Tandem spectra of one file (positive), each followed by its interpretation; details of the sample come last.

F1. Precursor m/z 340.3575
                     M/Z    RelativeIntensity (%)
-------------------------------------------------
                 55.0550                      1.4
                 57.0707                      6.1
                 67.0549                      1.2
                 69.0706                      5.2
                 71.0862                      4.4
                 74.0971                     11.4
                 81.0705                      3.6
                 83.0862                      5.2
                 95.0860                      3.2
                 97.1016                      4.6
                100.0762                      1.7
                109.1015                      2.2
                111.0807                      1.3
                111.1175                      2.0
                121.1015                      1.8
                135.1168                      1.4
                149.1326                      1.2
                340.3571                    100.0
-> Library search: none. No confident formula. Small ions: 121.1015 C9H13+, 111.1175 C8H15+, 111.0807 C7H11O+, 109.1015 C8H13+, 100.0762 C5H10NO+, 97.1016 C7H13+, 95.0860 C7H11+, 83.0862 C6H11+, 81.0705 C6H9+, 74.0971 C4H12N+, 71.0862 C5H11+, 69.0706 C5H9+, 67.0549 C5H7+, 55.0550 C4H7+. It comes off at 48.2 min.

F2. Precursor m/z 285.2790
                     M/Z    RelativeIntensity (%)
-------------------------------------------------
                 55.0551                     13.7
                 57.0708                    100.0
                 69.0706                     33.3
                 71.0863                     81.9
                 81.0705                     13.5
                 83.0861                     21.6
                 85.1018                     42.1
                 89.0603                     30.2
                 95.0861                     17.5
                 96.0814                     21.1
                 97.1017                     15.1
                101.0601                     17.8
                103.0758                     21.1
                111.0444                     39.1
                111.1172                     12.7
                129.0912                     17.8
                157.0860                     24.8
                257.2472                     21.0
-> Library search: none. No confident formula. Small ions: 129.0912 C7H13O2+, 111.1172 C8H15+, 103.0758 C5H11O2+, 101.0601 C5H9O2+, 97.1017 C7H13+, 89.0603 C4H9O2+, 85.1018 C6H13+, 83.0861 C6H11+, 81.0705 C6H9+, 71.0863 C5H11+, 69.0706 C5H9+. Possible markers: 89.0603 (polyethylene glycol unit). It comes off at 48.3 min.

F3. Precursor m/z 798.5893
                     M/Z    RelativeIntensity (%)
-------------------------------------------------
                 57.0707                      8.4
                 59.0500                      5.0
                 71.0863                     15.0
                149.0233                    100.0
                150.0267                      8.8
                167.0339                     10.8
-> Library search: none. No confident formula. Small ions: 71.0863 C5H11+, 59.0500 C3H7O+. It comes off at 48.2 min.

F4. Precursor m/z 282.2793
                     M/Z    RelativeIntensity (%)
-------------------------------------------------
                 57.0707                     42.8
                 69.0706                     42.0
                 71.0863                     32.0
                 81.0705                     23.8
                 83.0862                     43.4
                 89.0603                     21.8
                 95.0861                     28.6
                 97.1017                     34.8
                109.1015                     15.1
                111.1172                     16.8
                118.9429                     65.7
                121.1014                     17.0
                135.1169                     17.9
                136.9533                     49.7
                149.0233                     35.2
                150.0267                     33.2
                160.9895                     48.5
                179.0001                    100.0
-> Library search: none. No confident formula. Small ions: 111.1172 C8H15+, 109.1015 C8H13+, 97.1017 C7H13+, 95.0861 C7H11+, 83.0862 C6H11+, 81.0705 C6H9+, 71.0863 C5H11+, 69.0706 C5H9+. It comes off at 48.2 min.

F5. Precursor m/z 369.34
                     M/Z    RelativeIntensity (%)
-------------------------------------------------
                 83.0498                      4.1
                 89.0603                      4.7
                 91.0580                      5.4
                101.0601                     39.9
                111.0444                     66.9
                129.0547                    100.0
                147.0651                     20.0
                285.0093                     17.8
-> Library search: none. No confident formula. Small ions: 111.0444 C6H7O2+, 101.0601 C5H9O2+. It comes off at 48.1 min.

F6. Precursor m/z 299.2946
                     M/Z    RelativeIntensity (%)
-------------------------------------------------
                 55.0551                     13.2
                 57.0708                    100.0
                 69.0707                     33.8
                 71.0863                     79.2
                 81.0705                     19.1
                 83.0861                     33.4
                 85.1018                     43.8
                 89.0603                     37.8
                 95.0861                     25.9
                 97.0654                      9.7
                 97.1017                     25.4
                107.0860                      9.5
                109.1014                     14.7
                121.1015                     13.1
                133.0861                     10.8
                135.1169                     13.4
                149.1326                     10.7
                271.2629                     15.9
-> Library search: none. No confident formula. Small ions: 97.1017 C7H13+, 97.0654 C6H9O+, 95.0861 C7H11+, 89.0603 C4H9O2+, 85.1018 C6H13+, 83.0861 C6H11+, 81.0705 C6H9+, 71.0863 C5H11+, 69.0707 C5H9+. Possible markers: 89.0603 (polyethylene glycol unit). It comes off at 48.2 min.

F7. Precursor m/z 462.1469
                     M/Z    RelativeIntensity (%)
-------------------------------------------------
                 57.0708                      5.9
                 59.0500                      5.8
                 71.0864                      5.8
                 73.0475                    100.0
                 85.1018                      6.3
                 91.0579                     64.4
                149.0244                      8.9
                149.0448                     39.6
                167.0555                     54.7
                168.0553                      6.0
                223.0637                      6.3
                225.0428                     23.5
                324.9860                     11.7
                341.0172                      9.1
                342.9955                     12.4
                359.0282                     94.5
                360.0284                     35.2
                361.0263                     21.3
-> Likely siloxane background ion. (p = 0.95). It comes off at 48.1 min.

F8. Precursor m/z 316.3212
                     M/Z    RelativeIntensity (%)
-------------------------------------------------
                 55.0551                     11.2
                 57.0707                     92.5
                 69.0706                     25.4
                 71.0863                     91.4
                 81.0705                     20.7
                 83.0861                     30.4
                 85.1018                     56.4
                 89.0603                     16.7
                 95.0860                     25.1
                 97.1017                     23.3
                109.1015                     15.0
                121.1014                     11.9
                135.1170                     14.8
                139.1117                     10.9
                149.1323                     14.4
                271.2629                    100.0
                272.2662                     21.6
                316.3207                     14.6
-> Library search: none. No confident formula. Small ions: 109.1015 C8H13+, 97.1017 C7H13+, 95.0860 C7H11+, 89.0603 C4H9O2+, 85.1018 C6H13+, 83.0861 C6H11+, 81.0705 C6H9+, 71.0863 C5H11+, 69.0706 C5H9+, 55.0551 C4H7+. Possible markers: 89.0603 (polyethylene glycol unit). It comes off at 48.3 min.

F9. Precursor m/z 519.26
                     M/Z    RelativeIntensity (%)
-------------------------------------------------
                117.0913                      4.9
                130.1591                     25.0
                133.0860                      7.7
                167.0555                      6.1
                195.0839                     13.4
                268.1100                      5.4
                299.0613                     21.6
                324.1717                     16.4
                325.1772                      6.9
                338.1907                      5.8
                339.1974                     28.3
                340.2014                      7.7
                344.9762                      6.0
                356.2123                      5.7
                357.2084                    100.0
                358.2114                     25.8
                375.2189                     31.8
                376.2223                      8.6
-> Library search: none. No confident formula. Small ions: 130.1591 C8H20N+. It comes off at 48.1 min.

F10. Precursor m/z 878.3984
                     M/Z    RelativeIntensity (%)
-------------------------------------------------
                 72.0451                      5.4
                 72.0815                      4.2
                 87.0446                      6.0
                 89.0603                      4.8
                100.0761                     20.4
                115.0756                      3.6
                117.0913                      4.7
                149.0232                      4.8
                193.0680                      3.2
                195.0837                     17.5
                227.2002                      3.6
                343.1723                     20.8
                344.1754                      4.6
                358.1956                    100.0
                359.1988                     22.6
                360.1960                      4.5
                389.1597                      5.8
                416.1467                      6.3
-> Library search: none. No confident formula. Small ions: 100.0761 C5H10NO+, 87.0446 C4H7O2+, 72.0451 C3H6NO+. It comes off at 48.0 min.

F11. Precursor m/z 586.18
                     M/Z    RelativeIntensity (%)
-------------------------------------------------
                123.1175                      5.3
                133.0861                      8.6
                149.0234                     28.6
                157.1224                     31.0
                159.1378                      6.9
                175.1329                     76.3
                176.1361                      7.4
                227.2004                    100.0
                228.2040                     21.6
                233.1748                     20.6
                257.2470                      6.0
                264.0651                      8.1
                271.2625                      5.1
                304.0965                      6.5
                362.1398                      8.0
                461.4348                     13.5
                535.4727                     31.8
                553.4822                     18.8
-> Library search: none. No confident formula. Small ions: 123.1175 C9H15+. It comes off at 48.2 min.

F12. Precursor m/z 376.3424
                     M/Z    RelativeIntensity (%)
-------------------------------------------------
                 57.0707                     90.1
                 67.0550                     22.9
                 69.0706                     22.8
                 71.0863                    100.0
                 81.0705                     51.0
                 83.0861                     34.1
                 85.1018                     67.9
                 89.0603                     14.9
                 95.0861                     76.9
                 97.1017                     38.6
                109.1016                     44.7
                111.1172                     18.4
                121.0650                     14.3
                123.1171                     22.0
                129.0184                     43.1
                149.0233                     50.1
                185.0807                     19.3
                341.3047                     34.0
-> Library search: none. No confident formula. Small ions: 123.1171 C9H15+, 121.0650 C8H9O+, 111.1172 C8H15+, 109.1016 C8H13+, 97.1017 C7H13+, 95.0861 C7H11+, 89.0603 C4H9O2+, 85.1018 C6H13+, 83.0861 C6H11+, 81.0705 C6H9+, 71.0863 C5H11+, 69.0706 C5H9+, 67.0550 C5H7+. It comes off at 48.3 min.

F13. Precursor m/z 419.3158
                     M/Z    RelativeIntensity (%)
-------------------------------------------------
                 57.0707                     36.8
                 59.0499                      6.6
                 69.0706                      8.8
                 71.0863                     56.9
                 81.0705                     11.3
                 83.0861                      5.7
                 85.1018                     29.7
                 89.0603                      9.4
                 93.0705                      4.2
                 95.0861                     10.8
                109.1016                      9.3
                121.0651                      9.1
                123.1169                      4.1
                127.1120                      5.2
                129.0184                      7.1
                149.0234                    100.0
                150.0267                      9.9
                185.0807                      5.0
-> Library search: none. No confident formula. Small ions: 127.1120 C8H15O+, 121.0651 C8H9O+, 109.1016 C8H13+, 95.0861 C7H11+, 89.0603 C4H9O2+, 85.1018 C6H13+, 83.0861 C6H11+, 81.0705 C6H9+, 71.0863 C5H11+, 69.0706 C5H9+, 59.0499 C3H7O+. It comes off at 48.2 min.

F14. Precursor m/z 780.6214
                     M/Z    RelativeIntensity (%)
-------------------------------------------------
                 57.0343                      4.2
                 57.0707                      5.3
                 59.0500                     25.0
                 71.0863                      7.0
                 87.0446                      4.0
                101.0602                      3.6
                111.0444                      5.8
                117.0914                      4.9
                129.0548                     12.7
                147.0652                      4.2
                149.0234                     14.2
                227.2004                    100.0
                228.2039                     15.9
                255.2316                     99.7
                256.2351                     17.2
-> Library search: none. No confident formula. Small ions: 111.0444 C6H7O2+, 71.0863 C5H11+, 59.0500 C3H7O+, 57.0707 C4H9+. It comes off at 48.2 min.

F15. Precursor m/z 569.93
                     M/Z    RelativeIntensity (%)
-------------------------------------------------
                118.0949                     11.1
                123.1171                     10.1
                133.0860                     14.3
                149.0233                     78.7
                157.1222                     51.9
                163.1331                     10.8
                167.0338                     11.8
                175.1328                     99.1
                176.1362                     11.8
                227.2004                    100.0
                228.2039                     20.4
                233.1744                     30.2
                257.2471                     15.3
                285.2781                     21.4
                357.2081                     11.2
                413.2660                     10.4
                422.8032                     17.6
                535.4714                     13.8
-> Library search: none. No confident formula. Small ions: 163.1331 C8H19O3+, 123.1171 C9H15+. It comes off at 48.0 min.

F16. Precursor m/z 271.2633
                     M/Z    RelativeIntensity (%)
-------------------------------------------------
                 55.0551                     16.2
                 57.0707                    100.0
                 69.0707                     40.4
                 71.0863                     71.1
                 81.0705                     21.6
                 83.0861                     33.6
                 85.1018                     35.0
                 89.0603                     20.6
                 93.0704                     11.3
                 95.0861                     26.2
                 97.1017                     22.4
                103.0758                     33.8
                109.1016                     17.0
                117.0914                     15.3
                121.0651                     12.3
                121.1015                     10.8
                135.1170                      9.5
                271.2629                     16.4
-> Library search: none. No confident formula. Small ions: 117.0914 C6H13O2+, 103.0758 C5H11O2+, 97.1017 C7H13+, 89.0603 C4H9O2+, 85.1018 C6H13+, 83.0861 C6H11+, 71.0863 C5H11+, 69.0707 C5H9+. Possible markers: 89.0603 (polyethylene glycol unit). It comes off at 48.2 min.

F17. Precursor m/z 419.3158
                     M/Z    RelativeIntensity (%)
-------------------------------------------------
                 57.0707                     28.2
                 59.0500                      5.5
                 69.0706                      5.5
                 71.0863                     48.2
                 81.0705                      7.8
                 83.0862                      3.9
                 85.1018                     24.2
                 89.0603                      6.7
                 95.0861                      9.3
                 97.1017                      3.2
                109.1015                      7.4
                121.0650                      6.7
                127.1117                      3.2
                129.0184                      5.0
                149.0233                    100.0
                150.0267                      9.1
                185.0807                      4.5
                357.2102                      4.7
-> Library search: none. No confident formula. Small ions: 121.0650 C8H9O+, 109.1015 C8H13+, 95.0861 C7H11+, 89.0603 C4H9O2+, 85.1018 C6H13+, 81.0705 C6H9+, 71.0863 C5H11+, 69.0706 C5H9+, 59.0500 C3H7O+. It comes off at 48.0 min.

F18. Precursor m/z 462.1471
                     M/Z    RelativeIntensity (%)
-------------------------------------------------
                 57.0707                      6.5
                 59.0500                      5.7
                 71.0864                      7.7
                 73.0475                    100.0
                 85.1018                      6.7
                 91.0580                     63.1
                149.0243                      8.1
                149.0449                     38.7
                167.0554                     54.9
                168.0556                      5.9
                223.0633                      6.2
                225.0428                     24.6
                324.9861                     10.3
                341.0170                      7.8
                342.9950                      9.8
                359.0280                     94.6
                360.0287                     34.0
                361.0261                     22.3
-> Likely siloxane background ion. (p = 0.95). It comes off at 48.3 min.

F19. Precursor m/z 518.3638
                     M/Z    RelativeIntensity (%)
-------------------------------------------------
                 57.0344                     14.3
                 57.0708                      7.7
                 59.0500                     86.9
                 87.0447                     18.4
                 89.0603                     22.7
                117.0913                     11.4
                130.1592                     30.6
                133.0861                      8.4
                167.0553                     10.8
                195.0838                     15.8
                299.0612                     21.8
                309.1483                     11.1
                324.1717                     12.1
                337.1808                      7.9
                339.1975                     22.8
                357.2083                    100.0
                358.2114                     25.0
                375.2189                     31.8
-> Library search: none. No confident formula. Small ions: 130.1592 C8H20N+, 117.0913 C6H13O2+, 89.0603 C4H9O2+, 87.0447 C4H7O2+, 59.0500 C3H7O+. Possible markers: 89.0603 (polyethylene glycol unit). It comes off at 48.2 min.

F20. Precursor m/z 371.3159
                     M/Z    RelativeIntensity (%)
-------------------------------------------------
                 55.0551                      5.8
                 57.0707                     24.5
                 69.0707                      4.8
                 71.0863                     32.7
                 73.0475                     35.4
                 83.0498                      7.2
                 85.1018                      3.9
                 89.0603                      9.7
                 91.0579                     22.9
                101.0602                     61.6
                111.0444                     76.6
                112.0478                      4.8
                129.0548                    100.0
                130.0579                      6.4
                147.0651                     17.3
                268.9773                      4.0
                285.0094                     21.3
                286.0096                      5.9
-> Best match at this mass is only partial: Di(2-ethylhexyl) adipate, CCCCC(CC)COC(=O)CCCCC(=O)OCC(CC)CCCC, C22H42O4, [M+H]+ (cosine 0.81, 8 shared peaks). No confident formula. Small ions: 129.0548 C6H9O3+, 111.0444 C6H7O2+, 101.0602 C5H9O2+, 89.0603 C4H9O2+, 83.0498 C5H7O+, 71.0863 C5H11+. It comes off at 48.2 min.

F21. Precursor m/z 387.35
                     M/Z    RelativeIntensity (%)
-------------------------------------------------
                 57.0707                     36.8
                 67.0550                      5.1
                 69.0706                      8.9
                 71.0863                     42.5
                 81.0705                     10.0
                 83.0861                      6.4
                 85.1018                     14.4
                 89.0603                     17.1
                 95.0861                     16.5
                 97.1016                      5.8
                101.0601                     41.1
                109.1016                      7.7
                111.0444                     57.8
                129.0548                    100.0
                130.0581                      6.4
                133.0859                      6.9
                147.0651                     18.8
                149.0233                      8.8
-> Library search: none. No confident formula. Small ions: 129.0548 C6H9O3+, 111.0444 C6H7O2+, 109.1016 C8H13+, 101.0601 C5H9O2+, 97.1016 C7H13+, 95.0861 C7H11+, 89.0603 C4H9O2+, 85.1018 C6H13+, 83.0861 C6H11+, 81.0705 C6H9+, 71.0863 C5H11+, 69.0706 C5H9+, 67.0550 C5H7+, 57.0707 C4H9+. Possible markers: 89.0603 (polyethylene glycol unit). It comes off at 48.0 min.

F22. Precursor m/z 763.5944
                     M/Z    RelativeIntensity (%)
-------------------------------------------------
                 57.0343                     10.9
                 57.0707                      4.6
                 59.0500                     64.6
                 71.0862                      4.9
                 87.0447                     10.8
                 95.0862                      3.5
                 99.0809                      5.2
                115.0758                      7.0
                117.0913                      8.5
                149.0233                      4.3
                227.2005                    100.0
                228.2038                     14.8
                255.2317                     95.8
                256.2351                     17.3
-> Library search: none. No confident formula. Small ions: 117.0913 C6H13O2+, 115.0758 C6H11O2+, 99.0809 C6H11O+, 87.0447 C4H7O2+, 59.0500 C3H7O+. It comes off at 48.3 min.

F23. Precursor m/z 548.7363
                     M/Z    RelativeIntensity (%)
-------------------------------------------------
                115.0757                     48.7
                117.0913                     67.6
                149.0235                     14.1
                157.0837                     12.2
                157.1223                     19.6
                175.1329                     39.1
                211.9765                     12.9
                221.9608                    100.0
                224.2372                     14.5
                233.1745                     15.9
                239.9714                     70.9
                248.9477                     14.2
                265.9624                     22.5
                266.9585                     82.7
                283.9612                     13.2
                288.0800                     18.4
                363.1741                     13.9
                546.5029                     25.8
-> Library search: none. No confident formula. Small ions: 117.0913 C6H13O2+, 115.0757 C6H11O2+. It comes off at 48.0 min.

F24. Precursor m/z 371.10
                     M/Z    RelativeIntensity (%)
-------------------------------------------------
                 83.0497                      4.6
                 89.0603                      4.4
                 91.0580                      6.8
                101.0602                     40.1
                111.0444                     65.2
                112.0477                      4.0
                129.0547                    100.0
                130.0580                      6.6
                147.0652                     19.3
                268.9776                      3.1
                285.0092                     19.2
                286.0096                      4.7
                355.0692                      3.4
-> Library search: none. No confident formula. Small ions: 111.0444 C6H7O2+, 101.0602 C5H9O2+. It comes off at 48.3 min.

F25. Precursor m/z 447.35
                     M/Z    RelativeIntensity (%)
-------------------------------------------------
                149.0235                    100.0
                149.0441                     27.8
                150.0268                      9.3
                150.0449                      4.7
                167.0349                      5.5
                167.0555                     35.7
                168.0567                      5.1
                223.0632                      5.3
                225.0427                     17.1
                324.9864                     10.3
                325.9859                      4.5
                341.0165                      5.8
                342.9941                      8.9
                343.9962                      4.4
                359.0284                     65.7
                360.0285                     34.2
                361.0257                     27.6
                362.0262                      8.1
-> Likely siloxane background ion. (p = 0.95). It comes off at 48.3 min.

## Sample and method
Sample origin: Theonella swinhoei
Instrument: Q Exactive
Study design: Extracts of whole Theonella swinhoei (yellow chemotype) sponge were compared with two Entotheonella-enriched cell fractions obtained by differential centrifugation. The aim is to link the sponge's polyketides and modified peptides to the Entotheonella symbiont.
Material: whole sponge
Strain: yellow chemotype
Project: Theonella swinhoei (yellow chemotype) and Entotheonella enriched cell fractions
